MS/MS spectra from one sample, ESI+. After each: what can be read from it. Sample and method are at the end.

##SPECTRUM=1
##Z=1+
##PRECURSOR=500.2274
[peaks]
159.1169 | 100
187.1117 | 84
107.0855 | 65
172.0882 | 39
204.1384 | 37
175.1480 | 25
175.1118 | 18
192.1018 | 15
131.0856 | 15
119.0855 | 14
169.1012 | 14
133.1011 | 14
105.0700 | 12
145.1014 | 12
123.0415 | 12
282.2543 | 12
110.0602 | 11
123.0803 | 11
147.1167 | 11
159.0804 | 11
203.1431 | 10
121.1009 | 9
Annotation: Tentative formulas, best first: C27H34NO8+ 0.72. If C27H34NO8+: fragments: 204.1384 C13H18NO+, 203.1431 C14H19O+, 192.1018 C11H14NO2+, 187.1117 C13H15O+, 175.1480 C13H19+, 175.1118 C12H15O+, 169.1012 C13H13+, 159.1169 C12H15+, 159.0804 C11H11O+, 147.1167 C11H15+, 145.1014 C11H13+, 133.1011 C10H13+, 131.0856 C10H11+, 123.0803 C8H11O+, 121.1009 C9H13+, 119.0855 C9H11+, 107.0855 C8H11+, 105.0700 C8H9+. Eluted at 334 s.

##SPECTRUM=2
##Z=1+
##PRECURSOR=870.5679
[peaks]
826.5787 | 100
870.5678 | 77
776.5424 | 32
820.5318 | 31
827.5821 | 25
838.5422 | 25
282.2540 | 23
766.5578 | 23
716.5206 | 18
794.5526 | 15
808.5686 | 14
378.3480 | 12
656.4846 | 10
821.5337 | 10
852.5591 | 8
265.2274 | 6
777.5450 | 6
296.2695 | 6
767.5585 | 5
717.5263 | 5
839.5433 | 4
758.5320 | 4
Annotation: Precursor loses CH4O to 838.5422, CO2 to 826.5787. Eluted at 334 s.

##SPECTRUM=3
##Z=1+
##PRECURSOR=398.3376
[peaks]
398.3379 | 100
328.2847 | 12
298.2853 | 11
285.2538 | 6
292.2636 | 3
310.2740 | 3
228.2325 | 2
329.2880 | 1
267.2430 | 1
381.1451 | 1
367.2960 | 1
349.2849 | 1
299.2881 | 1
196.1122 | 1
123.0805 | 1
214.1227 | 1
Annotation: Ion C22H44N3O3+, likely [M+H]+ of C22H43N3O3; structure open. Eluted at 335 s.
Assigned peaks: 123.0805 C8H11O+; 196.1122 C14H14N+; 214.1227 C14H16NO+ loss of C8H28N2O2; 228.2325 C14H30NO+ loss of C8H14N2O2; 267.2430 C16H31N2O+ loss of C6H13NO2; 285.2538 C16H33N2O2+ loss of C6H11NO; 292.2636 C19H34NO+ loss of C3H10N2O2; 298.2853 C17H36N3O+ loss of C5H8O2; 310.2740 C19H36NO2+ loss of C3H8N2O; 328.2847 C19H38NO3+ loss of C3H6N2; 349.2849 C21H37N2O2+ loss of CH7NO; 367.2960 C21H39N2O3+ loss of CH5N; 398.3379 C22H44N3O3+ (precursor)

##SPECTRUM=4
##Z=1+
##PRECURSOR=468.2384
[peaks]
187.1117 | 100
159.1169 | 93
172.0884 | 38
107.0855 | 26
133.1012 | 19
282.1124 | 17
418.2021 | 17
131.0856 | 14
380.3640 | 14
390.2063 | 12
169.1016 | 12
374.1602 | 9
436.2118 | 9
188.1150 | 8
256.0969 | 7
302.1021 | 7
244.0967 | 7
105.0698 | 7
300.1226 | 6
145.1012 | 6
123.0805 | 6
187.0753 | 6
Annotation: Ion formula probably C27H34NO6+. Eluted at 335 s.
Assigned peaks: 105.0698 C8H9+; 107.0855 C8H11+; 123.0805 C8H11O+; 131.0856 C10H11+; 133.1012 C10H13+; 145.1012 C11H13+; 159.1169 C12H15+; 169.1016 C13H13+; 172.0884 C12H12O+•; 187.0753 C12H11O2+; 187.1117 C13H15O+; 244.0967 C14H14NO3+; 256.0969 C15H14NO3+; 282.1124 C17H16NO3+ loss of C10H18O3; 300.1226 C17H18NO4+ loss of C10H16O2; 302.1021 C16H16NO5+ loss of C11H18O; 374.1602 C20H24NO6+ loss of C7H10; 390.2063 C25H28NO3+ loss of C2H6O3; 418.2021 C26H28NO4+ loss of CH6O2; 436.2118 C26H30NO5+ loss of CH4O

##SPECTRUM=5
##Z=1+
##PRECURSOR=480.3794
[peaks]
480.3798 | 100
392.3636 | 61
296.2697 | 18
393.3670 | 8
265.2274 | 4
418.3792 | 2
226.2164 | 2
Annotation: Ion formula probably C27H50N3O4+. Eluted at 336 s.
Assigned peaks: 265.2274 C16H29N2O+; 296.2697 C17H34N3O+ loss of C10H16O3; 392.3636 C24H46N3O+ loss of C3H4O3; 480.3798 C27H50N3O4+ (precursor)

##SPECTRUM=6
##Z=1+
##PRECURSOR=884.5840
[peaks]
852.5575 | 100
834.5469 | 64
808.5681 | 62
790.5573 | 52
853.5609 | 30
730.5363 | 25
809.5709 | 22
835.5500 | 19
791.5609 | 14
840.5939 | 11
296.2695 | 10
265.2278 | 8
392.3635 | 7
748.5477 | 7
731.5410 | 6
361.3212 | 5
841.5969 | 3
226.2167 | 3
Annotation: Precursor loses CH4O to 852.5575, CO2 to 840.5939. Eluted at 337 s.

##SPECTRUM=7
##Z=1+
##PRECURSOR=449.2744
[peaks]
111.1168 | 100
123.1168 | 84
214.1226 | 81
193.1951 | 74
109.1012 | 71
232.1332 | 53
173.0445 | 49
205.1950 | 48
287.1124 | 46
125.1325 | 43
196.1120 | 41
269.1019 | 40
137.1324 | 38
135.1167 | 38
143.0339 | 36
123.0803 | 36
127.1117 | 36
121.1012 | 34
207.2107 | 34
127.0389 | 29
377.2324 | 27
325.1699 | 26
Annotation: Ion formula probably C22H41O9+. Another ion of the same compound would help confirm this. Eluted at 339 s.
Assigned peaks: 109.1012 C8H13+; 111.1168 C8H15+; 121.1012 C9H13+; 123.0803 C8H11O+; 123.1168 C9H15+; 125.1325 C9H17+; 127.0389 C6H7O3+; 127.1117 C8H15O+; 135.1167 C10H15+; 137.1324 C10H17+; 143.0339 C6H7O4+; 173.0445 C7H9O5+; 193.1951 C14H25+; 205.1950 C15H25+; 207.2107 C15H27+; 377.2324 C22H33O5+ loss of H8O4

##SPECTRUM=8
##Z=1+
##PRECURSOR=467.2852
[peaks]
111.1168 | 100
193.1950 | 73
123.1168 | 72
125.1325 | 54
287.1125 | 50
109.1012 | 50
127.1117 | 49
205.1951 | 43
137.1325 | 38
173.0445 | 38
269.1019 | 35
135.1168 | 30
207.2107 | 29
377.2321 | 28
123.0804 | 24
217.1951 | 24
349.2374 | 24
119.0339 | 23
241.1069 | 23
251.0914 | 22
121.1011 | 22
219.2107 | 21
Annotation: Ion C22H43O10+, likely [M+H]+ of C22H42O10; structure open. Eluted at 339 s.
Assigned peaks: 109.1012 C8H13+; 111.1168 C8H15+; 119.0339 C4H7O4+; 121.1011 C9H13+; 123.0804 C8H11O+; 123.1168 C9H15+; 125.1325 C9H17+; 127.1117 C8H15O+; 135.1168 C10H15+; 137.1325 C10H17+; 173.0445 C7H9O5+; 193.1950 C14H25+; 205.1951 C15H25+; 207.2107 C15H27+; 217.1951 C16H25+; 219.2107 C16H27+; 241.1069 C12H17O5+; 251.0914 C13H15O5+; 349.2374 C21H33O4+ loss of CH10O6; 377.2321 C22H33O5+ loss of H10O5

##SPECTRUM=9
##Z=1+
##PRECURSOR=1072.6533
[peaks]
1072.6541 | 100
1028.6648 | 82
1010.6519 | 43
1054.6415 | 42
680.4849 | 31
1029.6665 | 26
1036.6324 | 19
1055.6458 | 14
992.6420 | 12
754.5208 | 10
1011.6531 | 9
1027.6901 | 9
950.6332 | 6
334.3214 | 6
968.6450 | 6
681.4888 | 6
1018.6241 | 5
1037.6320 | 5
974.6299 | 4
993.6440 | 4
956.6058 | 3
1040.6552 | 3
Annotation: Precursor loses H2O to 1054.6415, 2 H2O to 1036.6324, CO2 to 1028.6648. Eluted at 340 s.

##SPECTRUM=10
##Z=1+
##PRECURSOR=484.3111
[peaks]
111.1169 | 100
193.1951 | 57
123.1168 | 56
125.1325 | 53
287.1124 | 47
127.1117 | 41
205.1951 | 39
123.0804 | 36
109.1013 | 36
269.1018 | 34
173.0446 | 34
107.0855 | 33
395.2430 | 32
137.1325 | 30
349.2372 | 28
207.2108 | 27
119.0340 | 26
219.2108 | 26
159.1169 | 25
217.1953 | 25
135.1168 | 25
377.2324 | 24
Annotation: Ion formula probably C22H46NO10+. Another ion of the same compound would help confirm this. Eluted at 340 s.
Assigned peaks: 107.0855 C8H11+; 109.1013 C8H13+; 111.1169 C8H15+; 119.0340 C4H7O4+; 123.0804 C8H11O+; 123.1168 C9H15+; 125.1325 C9H17+; 127.1117 C8H15O+; 135.1168 C10H15+; 137.1325 C10H17+; 159.1169 C12H15+; 173.0446 C7H9O5+; 193.1951 C14H25+; 205.1951 C15H25+; 207.2108 C15H27+; 217.1953 C16H25+; 219.2108 C16H27+; 349.2372 C21H33O4+ loss of CH13NO6; 395.2430 C22H35O6+ loss of H11NO4

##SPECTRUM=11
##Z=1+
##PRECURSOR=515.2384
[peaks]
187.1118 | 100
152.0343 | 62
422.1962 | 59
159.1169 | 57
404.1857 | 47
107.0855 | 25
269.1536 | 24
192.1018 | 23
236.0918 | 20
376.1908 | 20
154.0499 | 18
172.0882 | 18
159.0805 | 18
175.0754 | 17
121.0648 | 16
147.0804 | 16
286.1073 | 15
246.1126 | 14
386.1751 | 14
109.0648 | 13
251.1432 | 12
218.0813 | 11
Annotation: Ion C27H35N2O8+, likely [M+H]+ of C27H34N2O8; structure open. Eluted at 341 s.
Assigned peaks: 107.0855 C8H11+; 109.0648 C7H9O+; 121.0648 C8H9O+; 147.0804 C10H11O+; 152.0343 C7H6NO3+; 154.0499 C7H8NO3+; 159.0805 C11H11O+; 159.1169 C12H15+; 172.0882 C12H12O+•; 175.0754 C11H11O2+; 187.1118 C13H15O+; 192.1018 C11H14NO2+; 218.0813 C12H12NO3+; 236.0918 C12H14NO4+; 246.1126 C14H16NO3+; 251.1432 C18H19O+; 269.1536 C18H21O2+; 286.1073 C16H16NO4+; 376.1908 C24H26NO3+ loss of C3H9NO5; 386.1751 C25H24NO3+ loss of C2H11NO5; 404.1857 C25H26NO4+ loss of C2H9NO4; 422.1962 C25H28NO5+ loss of C2H7NO3

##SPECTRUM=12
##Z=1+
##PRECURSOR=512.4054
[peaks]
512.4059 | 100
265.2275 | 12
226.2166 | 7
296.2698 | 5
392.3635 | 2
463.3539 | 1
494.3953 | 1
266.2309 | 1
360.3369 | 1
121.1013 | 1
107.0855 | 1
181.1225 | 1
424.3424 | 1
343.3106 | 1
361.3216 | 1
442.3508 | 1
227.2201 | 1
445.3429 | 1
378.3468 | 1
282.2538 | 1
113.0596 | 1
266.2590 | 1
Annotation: Ion formula probably C28H54N3O5+. Eluted at 342 s.
Assigned peaks: 107.0855 C8H11+; 113.0596 C6H9O2+; 121.1013 C9H13+; 181.1225 C11H17O2+; 226.2166 C14H28NO+; 265.2275 C16H29N2O+; 266.2590 C16H32N3+; 282.2538 C16H32N3O+; 296.2698 C17H34N3O+; 360.3369 C23H42N3+ loss of C5H12O5; 361.3216 C23H41N2O+ loss of C5H13NO4; 378.3468 C23H44N3O+ loss of C5H10O4; 392.3635 C24H46N3O+ loss of C4H8O4; 424.3424 C25H46NO4+ loss of C3H8N2O; 442.3508 C25H48NO5+ loss of C3H6N2; 445.3429 C27H45N2O3+ loss of CH9NO2; 463.3539 C27H47N2O4+ loss of CH7NO; 494.3953 C28H52N3O4+ loss of H2O; 512.4059 C28H54N3O5+ (precursor)

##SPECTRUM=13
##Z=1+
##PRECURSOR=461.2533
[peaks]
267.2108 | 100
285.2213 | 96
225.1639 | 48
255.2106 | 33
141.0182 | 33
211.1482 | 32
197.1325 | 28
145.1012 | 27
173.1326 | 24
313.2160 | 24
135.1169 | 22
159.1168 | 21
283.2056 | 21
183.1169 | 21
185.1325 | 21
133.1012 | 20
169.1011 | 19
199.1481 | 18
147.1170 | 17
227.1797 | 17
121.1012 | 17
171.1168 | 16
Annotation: Ion formula probably C26H37O7+. Eluted at 342 s.
Assigned peaks: 121.1012 C9H13+; 133.1012 C10H13+; 135.1169 C10H15+; 141.0182 C6H5O4+; 145.1012 C11H13+; 147.1170 C11H15+; 159.1168 C12H15+; 169.1011 C13H13+; 171.1168 C13H15+; 173.1326 C13H17+; 183.1169 C14H15+; 185.1325 C14H17+; 197.1325 C15H17+; 199.1481 C15H19+; 211.1482 C16H19+; 225.1639 C17H21+; 227.1797 C17H23+; 255.2106 C19H27+; 267.2108 C20H27+ loss of C6H10O7; 283.2056 C20H27O+ loss of C6H10O6; 285.2213 C20H29O+ loss of C6H8O6; 313.2160 C21H29O2+ loss of C5H8O5

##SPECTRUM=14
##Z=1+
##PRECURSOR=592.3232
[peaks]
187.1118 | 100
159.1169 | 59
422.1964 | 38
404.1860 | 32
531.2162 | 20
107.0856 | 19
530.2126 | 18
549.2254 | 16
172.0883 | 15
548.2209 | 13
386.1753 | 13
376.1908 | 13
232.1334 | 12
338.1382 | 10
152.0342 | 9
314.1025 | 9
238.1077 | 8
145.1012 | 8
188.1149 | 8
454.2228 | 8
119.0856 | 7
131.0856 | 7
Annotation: Ion C30H46N3O9+, likely [M+NH4]+ of C30H42N2O9; structure open. Eluted at 342 s.
Possible structures for C30H42N2O9 [M+NH4]+ (probability): Herbimycin, COC1C=CC=C(C)C(=O)NC2=CC(=O)C=C(C2=O)C(OC)C(C)CC(OC)C(OC)C(C)C=C(C)C1OC(N)=O (0.17); something else (0.83)
Assigned peaks: 107.0856 C8H11+; 119.0856 C9H11+; 131.0856 C10H11+; 145.1012 C11H13+; 152.0342 C7H6NO3+; 159.1169 C12H15+; 172.0883 C12H12O+•; 187.1118 C13H15O+; 232.1334 C14H18NO2+; 238.1077 C12H16NO4+; 314.1025 C17H16NO5+

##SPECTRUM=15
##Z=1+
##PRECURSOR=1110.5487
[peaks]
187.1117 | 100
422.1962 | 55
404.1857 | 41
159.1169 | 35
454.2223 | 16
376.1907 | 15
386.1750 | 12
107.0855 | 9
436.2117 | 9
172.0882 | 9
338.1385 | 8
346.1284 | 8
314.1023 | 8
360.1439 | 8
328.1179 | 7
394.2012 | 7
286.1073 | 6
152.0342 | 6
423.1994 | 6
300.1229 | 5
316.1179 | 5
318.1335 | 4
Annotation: Ion C56H80N5O18+, likely [2M+NH4]+ of C28H38N2O9; structure open. Another ion of the same compound would help confirm this. Eluted at 342 s.
Assigned peaks: 107.0855 C8H11+; 152.0342 C7H6NO3+; 159.1169 C12H15+; 187.1117 C13H15O+

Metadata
Organism or sample type: Streptomyces sp.
Mass spectrometer: Q Exactive
Preparation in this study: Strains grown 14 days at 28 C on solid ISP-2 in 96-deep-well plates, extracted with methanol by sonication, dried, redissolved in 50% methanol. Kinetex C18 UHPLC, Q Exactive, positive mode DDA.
Extract: methanol
Material: culture extract
Method: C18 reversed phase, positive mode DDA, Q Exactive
Medium: ISP-2 agar
Time: 14 days
Dataset: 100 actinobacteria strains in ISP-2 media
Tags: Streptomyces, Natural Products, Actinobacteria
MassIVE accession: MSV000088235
